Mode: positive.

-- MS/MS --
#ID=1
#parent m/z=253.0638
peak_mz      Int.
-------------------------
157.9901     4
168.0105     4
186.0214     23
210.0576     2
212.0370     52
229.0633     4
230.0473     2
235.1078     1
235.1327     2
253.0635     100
Reads as iron adduct ion (FeC10H17N2O2+). CE 10.

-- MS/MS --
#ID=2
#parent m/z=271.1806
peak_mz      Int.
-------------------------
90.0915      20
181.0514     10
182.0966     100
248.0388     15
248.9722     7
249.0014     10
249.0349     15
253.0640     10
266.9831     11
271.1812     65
Tentatively Doxylamine, CN(C)CCOC(C)(c1ccccc1)c1ccccn1 or a related isomer (C17H22N2O, [M+H]+). Class: Benzene and substituted derivatives. CE 10.
Assigned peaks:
90.0915 C4H12NO+ loss of C13H11N
182.0966 C13H12N+ loss of C4H11NO
271.1812 C17H23N2O+ precursor
Chance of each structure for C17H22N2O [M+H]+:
Doxylamine, CN(C)CCOC(C)(c1ccccc1)c1ccccn1, p=42%
N,N-dimethyl-2-(1-phenyl-1-pyridin-4-ylethoxy)ethanamine, CN(C)CCOC(C)(c1ccccc1)c1ccncc1, p=5%
something else, p=53%

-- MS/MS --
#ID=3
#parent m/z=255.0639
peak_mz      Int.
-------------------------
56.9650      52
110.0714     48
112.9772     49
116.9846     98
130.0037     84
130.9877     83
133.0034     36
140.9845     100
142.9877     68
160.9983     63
Low-mass fragments fit 110.0714 C5H8N3+. CE 60.

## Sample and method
Study organism: Homo sapiens
Dataset: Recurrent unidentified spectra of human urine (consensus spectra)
